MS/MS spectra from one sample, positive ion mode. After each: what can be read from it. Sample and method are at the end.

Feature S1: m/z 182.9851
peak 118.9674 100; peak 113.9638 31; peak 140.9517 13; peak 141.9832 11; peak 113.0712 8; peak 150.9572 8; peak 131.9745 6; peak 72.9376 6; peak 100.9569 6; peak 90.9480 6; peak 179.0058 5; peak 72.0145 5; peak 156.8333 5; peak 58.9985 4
Reads as inorganic or metal-containing ion. Observed at 4.7 min.

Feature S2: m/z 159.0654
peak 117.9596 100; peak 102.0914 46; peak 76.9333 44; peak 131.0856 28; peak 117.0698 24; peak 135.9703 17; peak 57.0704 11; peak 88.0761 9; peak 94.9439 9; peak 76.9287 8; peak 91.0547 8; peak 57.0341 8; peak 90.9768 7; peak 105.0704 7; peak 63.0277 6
Reads as inorganic or metal-containing ion. This scan alone may not settle the call. Observed at 4.7 min.

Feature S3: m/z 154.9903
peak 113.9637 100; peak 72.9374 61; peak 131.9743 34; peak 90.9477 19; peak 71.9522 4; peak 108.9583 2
Reads as inorganic or metal-containing ion. Observed at 4.9 min.

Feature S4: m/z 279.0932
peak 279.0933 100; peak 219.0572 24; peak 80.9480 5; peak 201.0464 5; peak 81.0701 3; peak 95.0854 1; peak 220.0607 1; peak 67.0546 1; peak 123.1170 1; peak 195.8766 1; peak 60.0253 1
Ion formula probably C18H16OP+. Observed at 4.8 min.

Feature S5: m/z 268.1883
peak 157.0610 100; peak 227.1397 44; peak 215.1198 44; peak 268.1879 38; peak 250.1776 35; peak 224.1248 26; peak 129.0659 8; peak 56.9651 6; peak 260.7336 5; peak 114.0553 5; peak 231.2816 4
Neutral losses: H2O to 250.1776. Observed at 4.7 min.

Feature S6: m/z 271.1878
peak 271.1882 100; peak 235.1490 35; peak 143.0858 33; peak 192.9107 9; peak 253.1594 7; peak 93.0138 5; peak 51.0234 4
Reads as inorganic or metal-containing ion. This scan alone may not settle the call. Observed at 4.6 min.

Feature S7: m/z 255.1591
peak 195.1380 100 <C12H19O2+ (C2H4O2 lost)>; peak 109.1015 21 <C8H13+>; peak 139.0755 15 <C8H11O2+>; peak 149.1322 8 <C11H17+>; peak 232.9285 8; peak 167.1435 8 <C11H19O+ (C3H4O3 lost)>; peak 151.1480 7 <C11H19+>; peak 191.1430 6 <C13H19O+ (CH2O2 + H2O lost)>; peak 255.1573 6 <precursor>; peak 57.0704 5 <C4H9+>; peak 95.0857 5 <C7H11+>; peak 158.9279 4; peak 77.0805 4; peak 135.0802 4; peak 137.0961 3; peak 196.1422 3; peak 77.0126 3
C14H23O4+; most likely C14H22O4 as [M+H]+. No structure assigned. Observed at 4.8 min.

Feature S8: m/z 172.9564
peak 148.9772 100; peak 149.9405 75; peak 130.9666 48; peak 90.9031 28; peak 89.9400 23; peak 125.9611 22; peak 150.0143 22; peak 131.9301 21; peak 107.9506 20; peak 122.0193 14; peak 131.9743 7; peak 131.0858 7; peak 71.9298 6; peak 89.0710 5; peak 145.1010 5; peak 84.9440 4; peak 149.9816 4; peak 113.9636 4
Reads as inorganic or metal-containing ion. Observed at 4.9 min.

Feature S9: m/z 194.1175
peak 194.1177 100 <precursor>; peak 135.0441 62 <C8H7O2+ (C3H9N lost)>; peak 71.9522 32; peak 58.0657 20 <C3H8N+>; peak 130.9888 14; peak 111.9685 14; peak 112.9787 11; peak 129.9788 7; peak 112.9667 3; peak 136.0473 2; peak 133.1011 2; peak 57.0703 2; peak 135.1169 2; peak 148.9768 2; peak 70.9420 2; peak 107.0852 1; peak 95.0855 1
C11H16NO2+; most likely C11H16NO2 as [M]+. No structure assigned. Observed at 4.7 min.
Ranked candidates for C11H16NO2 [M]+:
  (4-carboxyphenyl)methyl-trimethylazanium, C[N+](C)(C)Cc1ccc(C(=O)O)cc1, p=0.48
  (3-carboxyphenyl)methyl-trimethylazanium, C[N+](C)(C)Cc1cccc(C(=O)O)c1, p=0.03
  something else, p=0.49

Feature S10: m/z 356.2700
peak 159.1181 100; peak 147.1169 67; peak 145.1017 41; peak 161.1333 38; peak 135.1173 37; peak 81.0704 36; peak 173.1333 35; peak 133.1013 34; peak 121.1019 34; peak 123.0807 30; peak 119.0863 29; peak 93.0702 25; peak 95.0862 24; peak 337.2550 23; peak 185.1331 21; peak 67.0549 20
By mass alone: 147.1169 C11H15+, 145.1017 C11H13+, 135.1173 C10H15+, 133.1013 C10H13+, 123.0807 C8H11O+, 121.1019 C9H13+, 95.0862 C7H11+, 93.0702 C7H9+, 81.0704 C6H9+, 67.0549 C5H7+. Observed at 4.6 min.

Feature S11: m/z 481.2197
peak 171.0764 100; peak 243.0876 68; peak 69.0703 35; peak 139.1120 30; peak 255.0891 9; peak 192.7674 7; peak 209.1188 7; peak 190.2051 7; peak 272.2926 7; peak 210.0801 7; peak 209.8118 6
By mass alone: 171.0764 C7H11N2O3+, 139.1120 C9H15O+, 69.0703 C5H9+. Observed at 4.7 min.

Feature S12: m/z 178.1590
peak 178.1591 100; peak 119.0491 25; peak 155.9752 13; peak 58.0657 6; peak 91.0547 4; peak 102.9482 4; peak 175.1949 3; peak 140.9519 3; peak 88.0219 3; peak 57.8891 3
Ion formula probably C12H20N+. This scan alone may not settle the call. Observed at 4.8 min.

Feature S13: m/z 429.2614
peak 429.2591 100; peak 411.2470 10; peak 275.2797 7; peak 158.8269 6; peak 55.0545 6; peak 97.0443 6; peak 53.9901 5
Ion formula probably C24H38NaO5+. This scan alone may not settle the call. Observed at 4.6 min.

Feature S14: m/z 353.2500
peak 353.2486 100 <precursor>; peak 271.1694 49 <C18H23O2+ (C6H10 lost)>; peak 235.1481 49 <C18H19+>; peak 335.2374 42 <C24H31O+ (H2O lost)>; peak 253.1587 38 <C18H21O+>; peak 317.2265 28 <C24H29+ (2 H2O lost)>; peak 143.0856 24 <C11H11+>; peak 297.1847 23 <C20H25O2+ (C4H8 lost)>; peak 243.1383 15 <C16H19O2+>; peak 225.1640 15 <C17H21+>; peak 245.1547 15 <C16H21O2+>; peak 157.1015 14 <C12H13+>; peak 285.1846 14 <C19H25O2+ (C5H8 lost)>; peak 95.0856 13 <C7H11+>; peak 83.0857 12 <C6H11+>; peak 209.1326 12 <C16H17+>; peak 145.1017 11 <C11H13+>; peak 249.1631 10 <C19H21+>
Ion formula probably C24H33O2+. Observed at 4.6 min.

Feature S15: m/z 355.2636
peak 355.2630 100 <precursor>; peak 159.1176 22 <C12H15+>; peak 107.0857 15 <C8H11+>; peak 161.1330 10 <C12H17+>; peak 135.1168 8 <C10H15+>; peak 337.2539 7 <C24H33O+ (H2O lost)>; peak 131.0854 7 <C10H11+>; peak 145.1014 6 <C11H13+>; peak 95.0857 6 <C7H11+>; peak 185.1336 5; peak 81.0702 5 <C6H9+>; peak 133.1021 5 <C10H13+>; peak 250.2899 5; peak 90.0102 4; peak 95.9209 4; peak 125.9616 4
[M+H-2H2O]+ of C24H38O4; a weak lead is CC(CCC(=O)O)C1CCC2C3CC(=O)C4CC(O)CCC4(C)C3CCC12C or something close to it. Class: Steroids and steroid derivatives. Observed at 4.8 min.
Ranked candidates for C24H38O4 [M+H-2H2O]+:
  CC(CCC(=O)O)C1CCC2C3CC(=O)C4CC(O)CCC4(C)C3CCC12C, p=0.10
  3a,7k-chenodeoxy-cholic-acid, CC(CCC(=O)O)C1CCC2C3C(=O)CC4CC(O)CCC4(C)C3CCC12C, p=0.05
  3beta-Hydroxy-11-oxo-5beta-cholan-24-oic Acid, CC(CCC(=O)O)C1CCC2C3CCC4CC(O)CCC4(C)C3C(=O)CC12C, p=0.04
  something else, p=0.81

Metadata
Source: Rattus
Instrument: Q Exactive
Preparation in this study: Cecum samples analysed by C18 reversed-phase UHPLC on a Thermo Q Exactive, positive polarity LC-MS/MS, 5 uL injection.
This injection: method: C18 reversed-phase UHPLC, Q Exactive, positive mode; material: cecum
Study: SEED - Rat Cecum
Keywords: SEED, CMI, rat, cecum
